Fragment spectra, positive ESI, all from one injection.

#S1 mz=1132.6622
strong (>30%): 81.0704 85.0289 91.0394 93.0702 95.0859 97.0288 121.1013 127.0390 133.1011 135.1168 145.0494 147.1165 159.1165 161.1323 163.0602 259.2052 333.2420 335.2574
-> Low-mass fragments fit 163.0602 C6H11O5+, 161.1323 C12H17+, 159.1165 C12H15+, 147.1165 C11H15+, 135.1168 C10H15+, 133.1011 C10H13+, 127.0390 C6H7O3+, 121.1013 C9H13+, 97.0288 C5H5O2+, 95.0859 C7H11+, 93.0702 C7H9+, 91.0394 C3H7O3+, 85.0289 C4H5O2+, 81.0704 C6H9+. Commonly read as 163.0602 (hexose oxonium), though other structures fit. Elutes at 54.9 min.

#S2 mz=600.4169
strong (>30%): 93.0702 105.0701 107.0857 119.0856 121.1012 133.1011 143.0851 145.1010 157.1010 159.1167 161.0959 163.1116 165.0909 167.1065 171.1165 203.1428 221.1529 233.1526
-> Low-mass fragments fit 171.1165 C13H15+, 163.1116 C11H15O+, 161.0959 C11H13O+, 159.1167 C12H15+, 157.1010 C12H13+, 145.1010 C11H13+, 133.1011 C10H13+, 121.1012 C9H13+, 119.0856 C9H11+, 107.0857 C8H11+, 105.0701 C8H9+, 93.0702 C7H9+. Elutes at 54.9 min.

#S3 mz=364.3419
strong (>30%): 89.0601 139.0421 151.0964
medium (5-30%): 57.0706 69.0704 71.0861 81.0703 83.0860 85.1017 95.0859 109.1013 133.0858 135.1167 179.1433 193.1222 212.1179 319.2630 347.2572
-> Tentative composition C20H46NO4+. Estimated probability 0.72. Elutes at 55.0 min.
Structure candidates for C20H42O4 [M+NH4]+, most likely first: 25% 2-[2-(2-tetradecoxyethoxy)ethoxy]ethanol, CCCCCCCCCCCCCCOCCOCCOCCO | 6% 2-[2-(2-tetradecan-2-yloxyethoxy)ethoxy]ethanol, CCCCCCCCCCCCC(C)OCCOCCOCCO | 69% other
Peak formulas, by exact mass: 57.0706 C4H9+ | 69.0704 C5H9+ | 71.0861 C5H11+ | 81.0703 C6H9+ | 83.0860 C6H11+ | 85.1017 C6H13+ | 95.0859 C7H11+ | 109.1013 C8H13+ | 135.1167 C10H15+ | 151.0964 C6H15O4+ | 179.1433 C12H19O+

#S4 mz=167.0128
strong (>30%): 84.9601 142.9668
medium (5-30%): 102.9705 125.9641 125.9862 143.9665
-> Reads as inorganic or metal-containing ion. Estimated probability 0.80. Elutes at 55.0 min.

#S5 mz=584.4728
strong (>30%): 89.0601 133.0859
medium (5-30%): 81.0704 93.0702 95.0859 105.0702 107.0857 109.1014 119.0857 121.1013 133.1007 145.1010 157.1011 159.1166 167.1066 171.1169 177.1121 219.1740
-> Tentative composition C30H66NO9+. This spectrum alone may not be enough to confirm it. Estimated probability 0.65. Elutes at 55.0 min.
Structure candidates for C30H62O9 [M+NH4]+, most likely first: 19% CCCCCCCCCCCCCCOCCOCCOCCOCCOCCOCCOCCOCCO | 81% other
Peak formulas, by exact mass: 81.0704 C6H9+ | 89.0601 C4H9O2+ | 93.0702 C7H9+ | 95.0859 C7H11+ | 105.0702 C8H9+ | 107.0857 C8H11+ | 109.1014 C8H13+ | 119.0857 C9H11+ | 121.1013 C9H13+ | 133.0859 C6H13O3+ | 133.1007 C10H13+ | 145.1010 C11H13+ | 157.1011 C12H13+ | 159.1166 C12H15+ | 167.1066 C10H15O2+ | 171.1169 C13H15+ | 177.1121 C8H17O4+ | 219.1740 C15H23O+

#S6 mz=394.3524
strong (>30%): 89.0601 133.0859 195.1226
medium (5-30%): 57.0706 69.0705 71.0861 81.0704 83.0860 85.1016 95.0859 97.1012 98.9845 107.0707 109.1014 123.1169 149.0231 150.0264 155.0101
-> Tentative composition C21H48NO5+. Estimated probability 0.67. Elutes at 55.0 min.
Structure candidates for C21H44O5 [M+NH4]+, most likely first: 14% 2-[2-[2-(2-tridecoxyethoxy)ethoxy]ethoxy]ethanol, CCCCCCCCCCCCCOCCOCCOCCOCCO | 4% 2-[2-[2-(2-tridecan-7-yloxyethoxy)ethoxy]ethoxy]ethanol, CCCCCCC(CCCCCC)OCCOCCOCCOCCO | 4% CCCCCCCCCCCC(C)OCCOCCOCCOCCO (in silico) | 78% other
Peak formulas, by exact mass: 57.0706 C4H9+ | 69.0705 C5H9+ | 71.0861 C5H11+ | 81.0704 C6H9+ | 83.0860 C6H11+ | 85.1016 C6H13+ | 95.0859 C7H11+ | 97.1012 C7H13+ | 107.0707 C4H11O3+ | 109.1014 C8H13+ | 123.1169 C9H15+ | 195.1226 C8H19O5+

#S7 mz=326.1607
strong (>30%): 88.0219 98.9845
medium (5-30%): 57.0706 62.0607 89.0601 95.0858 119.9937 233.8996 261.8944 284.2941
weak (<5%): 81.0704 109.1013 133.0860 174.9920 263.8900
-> [M+H]+ of C17H27NOS2; a weak lead is CN(C)C(=S)Sc1cc(C(C)(C)C)c(O)c(C(C)(C)C)c1 or something close to it. Estimated probability 0.51. Elutes at 55.0 min.
Structure candidates for C17H27NOS2 [M+H]+, most likely first: 28% CN(C)C(=S)Sc1cc(C(C)(C)C)c(O)c(C(C)(C)C)c1 | 72% other
Peak formulas, by exact mass: 57.0706 C4H9+ | 62.0607 C2H8NO+ | 81.0704 C6H9+ | 88.0219 C3H6NS+ | 95.0858 C7H11+ | 109.1013 C8H13+ | 119.9937 C3H6NS2+

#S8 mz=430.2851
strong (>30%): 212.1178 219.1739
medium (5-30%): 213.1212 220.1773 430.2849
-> Tentative composition C28H36N3O+. Estimated probability 0.63. Elutes at 55.0 min.
Structure candidates for C28H35N3O [M+H]+, most likely first: 13% CC(C)(C)c1cc(CNC(=Nc2ccccc2)Nc2ccccc2)cc(C(C)(C)C)c1O (in silico) | 87% other
Peak formulas, by exact mass: 212.1178 C13H14N3+ | 219.1739 C15H23O+ | 430.2849 precursor

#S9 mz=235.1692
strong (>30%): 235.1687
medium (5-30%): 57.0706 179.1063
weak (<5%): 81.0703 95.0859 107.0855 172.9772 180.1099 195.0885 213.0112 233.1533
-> [M+H]+ of C15H22O2; a weak lead is 3,5-Ditert-butyl-4-hydroxybenzaldehyde, CC(C)(C)c1cc(C=O)cc(C(C)(C)C)c1O or something close to it. Estimated probability 0.56. Elutes at 55.0 min.
Structure candidates for C15H22O2 [M+H]+, most likely first: 42% 3,5-Ditert-butyl-4-hydroxybenzaldehyde, CC(C)(C)c1cc(C=O)cc(C(C)(C)C)c1O | 6% 3,5-Di-tert-butylsalicylaldehyde, CC(C)(C)c1cc(C=O)c(O)c(C(C)(C)C)c1 | 52% other
Peak formulas, by exact mass: 57.0706 C4H9+ | 81.0703 C6H9+ | 95.0859 C7H11+ | 107.0855 C8H11+ | 179.1063 C11H15O2+ (C4H8 lost) | 235.1687 precursor

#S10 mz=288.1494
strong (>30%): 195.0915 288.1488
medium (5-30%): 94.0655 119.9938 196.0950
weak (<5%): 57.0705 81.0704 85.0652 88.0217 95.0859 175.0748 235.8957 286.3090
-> [M+H]+ of C19H17N3; a weak lead is Triphenylguanidine, c1ccc(N=C(Nc2ccccc2)Nc2ccccc2)cc1 or something close to it. Class: Benzene and substituted derivatives. Estimated probability 0.55. Elutes at 55.1 min.
Structure candidates for C19H17N3 [M+H]+, most likely first: 24% Triphenylguanidine, c1ccc(N=C(Nc2ccccc2)Nc2ccccc2)cc1 | 7% C.I. Basic Red 9, N=C1C=CC(=C(c2ccc(N)cc2)c2ccc(N)cc2)C=C1 | 5% N=C1C=CC(=C(c2cccc(N)c2)c2cccc(N)c2)C=C1 | 64% other
Peak formulas, by exact mass: 57.0705 C4H9+ | 81.0704 C6H9+ | 94.0655 C6H8N+ | 95.0859 C7H11+ | 195.0915 C13H11N2+ (C6H7N lost) | 288.1488 precursor

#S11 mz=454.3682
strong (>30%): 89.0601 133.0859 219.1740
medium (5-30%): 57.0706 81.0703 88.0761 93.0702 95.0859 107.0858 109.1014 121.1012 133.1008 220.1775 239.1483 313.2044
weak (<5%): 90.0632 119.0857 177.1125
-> Tentative composition C30H48NO2+. Estimated probability 0.51. Elutes at 55.1 min.
Peak formulas, by exact mass: 57.0706 C4H9+ | 81.0703 C6H9+ | 88.0761 C4H10NO+ | 93.0702 C7H9+ | 95.0859 C7H11+ | 107.0858 C8H11+ | 109.1014 C8H13+ | 119.0857 C9H11+ | 121.1012 C9H13+ | 133.1008 C10H13+ | 219.1740 C15H23O+ | 313.2044 C20H27NO2+•

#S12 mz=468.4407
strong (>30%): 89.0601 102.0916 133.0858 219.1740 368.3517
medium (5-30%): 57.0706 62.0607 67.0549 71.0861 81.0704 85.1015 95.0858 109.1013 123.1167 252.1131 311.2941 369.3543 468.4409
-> Tentative composition C29H58NO3+. Estimated probability 0.81. Elutes at 55.1 min.
Peak formulas, by exact mass: 57.0706 C4H9+ | 62.0607 C2H8NO+ | 67.0549 C5H7+ | 71.0861 C5H11+ | 81.0704 C6H9+ | 85.1015 C6H13+ | 95.0858 C7H11+ | 102.0916 C5H12NO+ | 109.1013 C8H13+ | 123.1167 C9H15+ | 219.1740 C15H23O+ | 311.2941 C20H39O2+ | 368.3517 C23H46NO2+ | 468.4409 precursor

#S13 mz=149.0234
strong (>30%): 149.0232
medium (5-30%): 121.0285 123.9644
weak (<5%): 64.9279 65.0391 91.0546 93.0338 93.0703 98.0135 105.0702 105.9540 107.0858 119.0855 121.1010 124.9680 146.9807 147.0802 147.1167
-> Tentative composition C8H5O3+. Elutes at 55.1 min.

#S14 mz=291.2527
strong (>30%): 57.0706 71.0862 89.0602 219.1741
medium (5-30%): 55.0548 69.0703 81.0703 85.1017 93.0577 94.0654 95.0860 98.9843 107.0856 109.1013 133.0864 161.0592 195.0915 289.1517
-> Likely formula C16H34O4 ([M+H]+, ion C16H35O4+). Estimated probability 0.85. Elutes at 55.1 min.
Structure candidates for C16H34O4 [M+H]+, most likely first: 20% 2-[2-(2-decoxyethoxy)ethoxy]ethanol, CCCCCCCCCCOCCOCCOCCO | 5% 2-[2-[2-(3-methylnonoxy)ethoxy]ethoxy]ethanol, CCCCCCC(C)CCOCCOCCOCCO | 4% 2-[2-[2-(7-methylnonoxy)ethoxy]ethoxy]ethanol, CCC(C)CCCCCCOCCOCCOCCO | 3% 2-[2-[2-(4-methylnonoxy)ethoxy]ethoxy]ethanol, CCCCCC(C)CCCOCCOCCOCCO | 3% 2-[2-[2-(2-methylnonoxy)ethoxy]ethoxy]ethanol, CCCCCCCC(C)COCCOCCOCCO | 65% other
Peak formulas, by exact mass: 55.0548 C4H7+ | 57.0706 C4H9+ | 69.0703 C5H9+ | 71.0862 C5H11+ | 81.0703 C6H9+ | 85.1017 C6H13+ | 95.0860 C7H11+ | 107.0856 C8H11+ | 109.1013 C8H13+

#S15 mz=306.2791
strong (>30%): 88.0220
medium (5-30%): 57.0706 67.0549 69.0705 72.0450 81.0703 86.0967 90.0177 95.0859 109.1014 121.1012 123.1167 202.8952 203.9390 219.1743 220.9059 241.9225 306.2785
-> The ion is C20H36NO+. Some main peaks are unassigned, so the spectrum may be mixed. Elutes at 55.1 min.

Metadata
Source: Nelumbo nucifera
MS platform: Q Exactive
Study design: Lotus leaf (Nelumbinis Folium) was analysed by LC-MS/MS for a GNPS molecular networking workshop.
Method: Q Exactive
Material: leaf
Data set: Workshop molecular network
